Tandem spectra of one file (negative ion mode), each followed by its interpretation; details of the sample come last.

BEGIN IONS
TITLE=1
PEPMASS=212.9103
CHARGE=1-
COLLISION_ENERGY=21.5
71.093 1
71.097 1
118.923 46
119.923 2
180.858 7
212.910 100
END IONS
Reads as inorganic or metal-containing ion. Eluted at 20.8 min.

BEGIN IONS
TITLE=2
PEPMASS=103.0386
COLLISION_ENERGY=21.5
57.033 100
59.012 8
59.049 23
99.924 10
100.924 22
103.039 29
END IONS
Mass differences fit CO2 to 59.049, CH2O2 to 57.033. No formula scored well. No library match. Eluted at 20.8 min.

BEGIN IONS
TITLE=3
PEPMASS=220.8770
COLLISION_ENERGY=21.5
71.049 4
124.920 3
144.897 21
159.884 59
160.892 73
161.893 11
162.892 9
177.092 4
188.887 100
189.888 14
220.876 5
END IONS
Reads as inorganic or metal-containing ion. Eluted at 20.8 min.

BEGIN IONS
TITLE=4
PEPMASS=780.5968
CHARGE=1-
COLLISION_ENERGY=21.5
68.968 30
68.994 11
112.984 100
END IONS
Tentative composition C43H83NNaO9-. This ion alone may not settle the call. Eluted at 20.8 min.

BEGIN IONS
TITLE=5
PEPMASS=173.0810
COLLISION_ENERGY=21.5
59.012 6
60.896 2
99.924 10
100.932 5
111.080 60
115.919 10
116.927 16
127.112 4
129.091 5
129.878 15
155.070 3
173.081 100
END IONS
Reads as inorganic or metal-containing ion. This scan alone may not settle the call. Eluted at 20.7 min.

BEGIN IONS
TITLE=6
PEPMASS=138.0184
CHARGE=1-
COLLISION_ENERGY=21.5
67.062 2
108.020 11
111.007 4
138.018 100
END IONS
Reads as inorganic or metal-containing ion. This scan alone may not settle the call. Eluted at 20.8 min.

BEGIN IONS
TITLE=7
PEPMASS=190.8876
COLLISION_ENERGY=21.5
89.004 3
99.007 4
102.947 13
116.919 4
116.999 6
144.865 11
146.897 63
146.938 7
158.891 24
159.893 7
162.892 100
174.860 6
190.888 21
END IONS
Reads as inorganic or metal-containing ion. Eluted at 20.8 min.

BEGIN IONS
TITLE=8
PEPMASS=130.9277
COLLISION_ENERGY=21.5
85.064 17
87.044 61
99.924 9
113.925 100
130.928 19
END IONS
Reads as inorganic or metal-containing ion. This scan alone may not settle the call. The spectrum may be mixed. Eluted at 20.8 min.

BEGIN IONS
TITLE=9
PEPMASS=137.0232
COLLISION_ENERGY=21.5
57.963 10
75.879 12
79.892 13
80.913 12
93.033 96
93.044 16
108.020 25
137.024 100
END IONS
Mass differences fit CO2 to 93.033. No formula scored well. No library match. The spectrum may be mixed. Eluted at 20.7 min.

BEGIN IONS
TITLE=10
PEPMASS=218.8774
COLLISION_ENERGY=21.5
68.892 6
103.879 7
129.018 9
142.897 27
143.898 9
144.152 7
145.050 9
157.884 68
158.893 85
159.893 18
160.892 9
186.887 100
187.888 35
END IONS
Reads as inorganic or metal-containing ion. Eluted at 20.8 min.

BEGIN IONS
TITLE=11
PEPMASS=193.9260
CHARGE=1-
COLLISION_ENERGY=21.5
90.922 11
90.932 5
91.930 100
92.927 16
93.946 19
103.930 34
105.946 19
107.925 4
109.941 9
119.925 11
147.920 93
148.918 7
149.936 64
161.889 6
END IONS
Reads as inorganic or metal-containing ion. Eluted at 20.8 min.

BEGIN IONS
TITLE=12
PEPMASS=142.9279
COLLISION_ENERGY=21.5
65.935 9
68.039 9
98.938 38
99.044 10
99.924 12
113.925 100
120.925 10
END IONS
Reads as inorganic or metal-containing ion. Eluted at 20.8 min.

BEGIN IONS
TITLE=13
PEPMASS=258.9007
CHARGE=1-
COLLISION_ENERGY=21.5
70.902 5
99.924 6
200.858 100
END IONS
Reads as inorganic or metal-containing ion. This scan alone may not settle the call. Eluted at 20.8 min.

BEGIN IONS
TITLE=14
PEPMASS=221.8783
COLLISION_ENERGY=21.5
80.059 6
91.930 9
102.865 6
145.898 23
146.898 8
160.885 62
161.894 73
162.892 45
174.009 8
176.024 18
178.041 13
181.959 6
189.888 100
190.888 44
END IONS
Reads as inorganic or metal-containing ion. Eluted at 20.8 min.

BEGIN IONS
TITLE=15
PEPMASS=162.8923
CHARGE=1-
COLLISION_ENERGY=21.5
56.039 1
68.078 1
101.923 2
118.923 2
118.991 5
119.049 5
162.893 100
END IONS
Reads as inorganic or metal-containing ion. This scan alone may not settle the call. Eluted at 20.8 min.

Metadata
Organism or sample type: Solanum lycopersicum
Mass spectrometer: Thermo Q Exactive Plus Orbitrap
Material: roots
Method: C30 reversed phase, negative mode
Strain: Moneymaker
Extract: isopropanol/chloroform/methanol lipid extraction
Treatment: hypoxia (48 h waterlogging)
Sample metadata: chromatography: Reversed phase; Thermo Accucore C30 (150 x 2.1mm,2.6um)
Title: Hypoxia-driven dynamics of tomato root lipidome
